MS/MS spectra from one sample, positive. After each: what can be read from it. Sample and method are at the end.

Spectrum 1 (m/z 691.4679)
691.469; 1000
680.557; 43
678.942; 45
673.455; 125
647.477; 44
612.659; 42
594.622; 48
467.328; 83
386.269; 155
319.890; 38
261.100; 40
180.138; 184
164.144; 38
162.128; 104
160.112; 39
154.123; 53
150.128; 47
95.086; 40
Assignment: Formula candidates: C42H63N2O6+ 0.52. The first would be C42H62N2O6 as [M+H]+. Assuming C42H63N2O6+: peaks explained: 673.455 C42H61N2O5+, 647.477 C41H63N2O4+, 467.328 C29H43N2O3+, 386.269 C24H36NO3+, 180.138 C11H18NO+, 164.144 C11H18N+, 162.128 C11H16N+, 160.112 C11H14N+, 154.123 C9H16NO+, 150.128 C10H16N+, 95.086 C7H11+. Neutral losses: H2O to 673.455, CO2 to 647.477. RT 9.4 min.

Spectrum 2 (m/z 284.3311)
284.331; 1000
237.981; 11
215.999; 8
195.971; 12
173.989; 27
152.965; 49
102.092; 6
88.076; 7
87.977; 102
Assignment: Not annotated. RT 12.5 min.

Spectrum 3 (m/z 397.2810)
369.287; 28
298.213; 290 (C15H28N3O3+ (loss of C5H9NO))
253.192; 97 (C14H25N2O2+ (loss of C6H12N2O2))
199.144; 1000 (C10H19N2O2+ (loss of C10H18N2O2))
171.149; 673 (C9H19N2O+)
Assignment: Ion formula probably C20H37N4O4+. Estimated probability 0.78. RT 6.9 min.

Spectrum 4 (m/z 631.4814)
490.462; 989 (C32H60NO2+ (loss of C2H8NO4P))
472.452; 1000 (C32H58NO+ (loss of C2H10NO5P))
262.253; 793 (C18H32N+)
252.232; 332 (C16H30NO+)
228.233; 51 (C14H30NO+)
133.101; 49 (C10H13+)
119.086; 81 (C9H11+)
109.101; 78 (C8H13+)
105.070; 61 (C8H9+)
97.101; 103 (C7H13+)
96.081; 44 (C6H10N+)
95.086; 175 (C7H11+)
94.065; 81 (C6H8N+)
93.070; 64 (C7H9+)
91.054; 110 (C7H7+)
83.086; 86 (C6H11+)
81.070; 178 (C6H9+)
79.055; 120 (C6H7+)
Assignment: Likely the lipid PE-Cer 32:2;O2 (C34H67N2O6P, [M+H]+). Estimated probability 0.72. RT 10.7 min.

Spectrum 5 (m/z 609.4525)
609.450; 745 (C39H61O5+ precursor)
549.277; 1000
333.244; 616 (C21H33O3+)
241.197; 411
185.133; 443 (C14H17+)
175.149; 425 (C13H19+)
173.133; 436 (C13H17+)
171.117; 595 (C13H15+)
161.132; 681 (C12H17+)
159.117; 672 (C12H15+)
145.101; 351 (C11H13+)
133.101; 436 (C10H13+)
131.086; 476 (C10H11+)
119.086; 351 (C9H11+)
105.070; 409 (C8H9+)
95.086; 615 (C7H11+)
93.070; 473 (C7H9+)
81.070; 626 (C6H9+)
Assignment: Ion formula C39H61O5+; adduct and structure open. Estimated probability 0.97. RT 11.7 min.

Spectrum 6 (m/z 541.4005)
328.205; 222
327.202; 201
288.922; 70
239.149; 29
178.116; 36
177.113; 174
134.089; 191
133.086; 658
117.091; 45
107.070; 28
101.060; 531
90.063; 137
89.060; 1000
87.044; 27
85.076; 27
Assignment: Low-mass fragments fit 133.086 C6H13O3+, 101.060 C5H9O2+, 89.060 C4H9O2+. Often a marker: 133.086 (polyethylene glycol unit), 89.060 (polyethylene glycol unit); isomers are possible. RT 11.3 min.

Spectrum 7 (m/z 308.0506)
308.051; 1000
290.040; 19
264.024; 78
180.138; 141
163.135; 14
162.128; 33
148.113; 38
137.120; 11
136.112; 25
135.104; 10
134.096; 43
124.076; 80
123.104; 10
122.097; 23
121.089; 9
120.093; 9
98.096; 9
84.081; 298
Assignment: Low-mass fragments fit 84.081 C5H10N+. Often a marker: 84.081 (lysine or pipecolate immonium); isomers are possible. RT 5.4 min.

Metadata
Source given for the study: environmental samples
Acquired on: Q Exactive
Preparation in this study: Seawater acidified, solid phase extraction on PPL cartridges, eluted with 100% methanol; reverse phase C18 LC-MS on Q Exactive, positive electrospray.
Run details: method: C18 reverse phase, Q Exactive, positive ESI; setting: oxycline; material: dissolved organic matter from seawater (PPL extract); extract: solid phase extraction (PPL), methanol
Dataset: Lab ETNP 2017 and 2018
